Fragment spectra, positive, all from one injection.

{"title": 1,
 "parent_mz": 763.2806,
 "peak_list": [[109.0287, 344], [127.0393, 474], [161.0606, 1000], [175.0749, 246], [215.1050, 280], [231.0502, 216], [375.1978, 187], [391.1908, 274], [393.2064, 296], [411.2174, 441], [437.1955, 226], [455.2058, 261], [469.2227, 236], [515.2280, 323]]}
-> Ion C37H47O17+, likely [M+H]+ of C37H46O17; structure open. Confidence 0.77. Elutes at 314 s.
Peaks:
  109.0287: C6H5O2+
  127.0393: C6H7O3+
  161.0606: C10H9O2+
  175.0749: C11H11O2+
  231.0502: C9H11O7+
  391.1908: C25H27O4+
  393.2064: C25H29O4+
  411.2174: C25H31O5+
  437.1955: C26H29O6+
  455.2058: C26H31O7+
  469.2227: C27H33O7+
  515.2280: C28H35O9+

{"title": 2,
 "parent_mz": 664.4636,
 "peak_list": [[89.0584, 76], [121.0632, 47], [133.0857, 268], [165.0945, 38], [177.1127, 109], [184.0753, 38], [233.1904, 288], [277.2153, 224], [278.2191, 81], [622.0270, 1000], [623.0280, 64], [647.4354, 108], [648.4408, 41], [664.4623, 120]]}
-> Best ion formula, uncertain: C34H66NO11+. This spectrum alone may not be enough to confirm it. Elutes at 434 s.

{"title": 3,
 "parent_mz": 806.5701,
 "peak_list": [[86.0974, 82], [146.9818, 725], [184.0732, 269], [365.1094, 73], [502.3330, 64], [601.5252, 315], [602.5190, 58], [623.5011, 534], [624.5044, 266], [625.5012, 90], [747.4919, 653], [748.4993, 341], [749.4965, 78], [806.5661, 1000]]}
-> Best ion formula, uncertain: C44H82NNaO8P+. Class: Glycerophospholipids. Confidence 0.74. Elutes at 494 s.
Peaks:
  86.0974: C5H12N+
  146.9818: C2H5NaO4P+
  747.4919: C41H73NaO8P+ (loss of C3H9N)
  748.4993: C41H74NaO8P+•
  806.5661: C44H82NNaO8P+ (precursor)

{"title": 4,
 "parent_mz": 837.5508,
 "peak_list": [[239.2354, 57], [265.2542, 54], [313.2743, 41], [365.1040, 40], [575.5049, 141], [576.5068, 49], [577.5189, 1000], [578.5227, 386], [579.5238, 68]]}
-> Best ion formula, uncertain: C46H79NO10P+. The selected precursor is its M+1 isotope peak. Confidence 0.58. Elutes at 501 s.

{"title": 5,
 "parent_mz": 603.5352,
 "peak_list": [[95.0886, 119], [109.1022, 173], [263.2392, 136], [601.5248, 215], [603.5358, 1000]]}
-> Best ion formula, uncertain: C39H71O4+. Elutes at 521 s.

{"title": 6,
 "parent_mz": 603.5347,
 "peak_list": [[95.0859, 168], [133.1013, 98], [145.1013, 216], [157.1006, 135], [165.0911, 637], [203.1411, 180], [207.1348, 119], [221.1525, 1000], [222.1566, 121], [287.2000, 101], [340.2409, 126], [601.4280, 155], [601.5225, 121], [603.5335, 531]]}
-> Fragments with one fitting formula: 157.1006 C12H13+, 145.1013 C11H13+, 133.1013 C10H13+, 95.0859 C7H11+. Formula: undetermined. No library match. Elutes at 555 s.

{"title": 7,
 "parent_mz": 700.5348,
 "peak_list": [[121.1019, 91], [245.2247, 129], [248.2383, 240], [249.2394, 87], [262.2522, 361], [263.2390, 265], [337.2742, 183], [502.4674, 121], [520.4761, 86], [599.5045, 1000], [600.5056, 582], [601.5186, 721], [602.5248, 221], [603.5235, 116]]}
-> Composition C39H74NO9+; not identified further. This scan alone may not settle the call. Elutes at 585 s.

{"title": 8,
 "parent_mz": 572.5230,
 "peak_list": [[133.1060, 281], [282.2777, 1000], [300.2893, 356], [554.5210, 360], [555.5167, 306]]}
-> Best ion formula, uncertain: C34H70NO5+. This scan alone may not settle the call. Elutes at 641 s.

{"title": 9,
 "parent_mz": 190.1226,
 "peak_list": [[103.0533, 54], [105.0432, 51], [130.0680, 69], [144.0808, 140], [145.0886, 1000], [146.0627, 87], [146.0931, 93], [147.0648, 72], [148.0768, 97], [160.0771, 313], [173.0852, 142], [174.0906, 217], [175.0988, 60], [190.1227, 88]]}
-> Best ion formula, uncertain: C12H16NO+. This spectrum alone may not be enough to confirm it. Confidence 0.84. Elutes at 660 s.
Peaks:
  103.0533: C8H7+ (loss of C4H9NO)
  144.0808: C10H10N+ (loss of C2H6O)
  145.0886: C10H11N+•
  174.0906: C11H12NO+ (loss of CH4)
  190.1227: C12H16NO+ (precursor)
Ranked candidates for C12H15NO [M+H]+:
  2,2,4-trimethyl-1H-quinolin-6-ol, CC1=CC(C)(C)Nc2ccc(O)cc21: 0.23
  2,2,4-trimethyl-1H-quinolin-7-ol, CC1=CC(C)(C)Nc2cc(O)ccc21: 0.05
  not listed: 0.72

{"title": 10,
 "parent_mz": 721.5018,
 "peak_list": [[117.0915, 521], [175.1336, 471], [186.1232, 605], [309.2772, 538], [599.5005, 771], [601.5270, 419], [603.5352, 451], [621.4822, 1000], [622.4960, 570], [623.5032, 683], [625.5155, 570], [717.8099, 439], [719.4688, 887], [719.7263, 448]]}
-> Fragments with one fitting formula: 117.0915 C6H13O2+. Formula: undetermined. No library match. Elutes at 674 s.

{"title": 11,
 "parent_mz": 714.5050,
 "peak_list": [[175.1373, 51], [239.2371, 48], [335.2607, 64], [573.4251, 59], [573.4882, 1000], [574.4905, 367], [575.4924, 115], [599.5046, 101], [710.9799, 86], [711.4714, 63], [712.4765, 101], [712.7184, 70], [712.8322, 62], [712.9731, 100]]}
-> Best ion formula, uncertain: C37H74NNaO8P+. Another ion of the same compound would help confirm this. Confidence 0.75. Elutes at 686 s.
Peaks:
  239.2371: C16H31O+
  573.4251: C30H63NaO6P+

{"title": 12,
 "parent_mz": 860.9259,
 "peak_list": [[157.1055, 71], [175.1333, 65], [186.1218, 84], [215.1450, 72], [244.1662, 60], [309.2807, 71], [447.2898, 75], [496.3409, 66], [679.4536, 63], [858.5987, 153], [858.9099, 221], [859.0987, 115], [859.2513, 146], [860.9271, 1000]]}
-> Formula: undetermined. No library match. Elutes at 692 s.

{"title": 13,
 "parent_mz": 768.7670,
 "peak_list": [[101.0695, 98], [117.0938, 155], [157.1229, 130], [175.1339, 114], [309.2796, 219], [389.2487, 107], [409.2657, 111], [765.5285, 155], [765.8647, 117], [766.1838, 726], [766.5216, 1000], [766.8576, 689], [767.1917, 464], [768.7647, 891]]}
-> Fragments with one fitting formula: 157.1229 C9H17O2+. Formula: undetermined. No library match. Elutes at 706 s.

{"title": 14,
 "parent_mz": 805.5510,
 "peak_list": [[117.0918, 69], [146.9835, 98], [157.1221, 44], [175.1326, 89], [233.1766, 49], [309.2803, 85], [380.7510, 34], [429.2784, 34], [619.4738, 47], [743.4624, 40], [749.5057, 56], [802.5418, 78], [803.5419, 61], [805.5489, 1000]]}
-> Best ion formula, uncertain: C44H80NNaO8P+. The selected precursor is its M+1 isotope peak. Confidence 0.54. Elutes at 737 s.

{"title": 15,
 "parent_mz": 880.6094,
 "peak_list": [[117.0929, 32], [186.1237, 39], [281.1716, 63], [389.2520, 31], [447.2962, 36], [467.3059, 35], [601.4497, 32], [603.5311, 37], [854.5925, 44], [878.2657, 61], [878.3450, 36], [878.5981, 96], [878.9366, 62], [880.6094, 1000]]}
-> Formula: undetermined. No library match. Elutes at 771 s.

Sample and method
Source given for the study: food metagenome
Instrument: maXis
Preparation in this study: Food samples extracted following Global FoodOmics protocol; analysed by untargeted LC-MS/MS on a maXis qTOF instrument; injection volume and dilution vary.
Method: dilution 1x
Material: orange juice
Title: GFOP - subsets - Qemistree
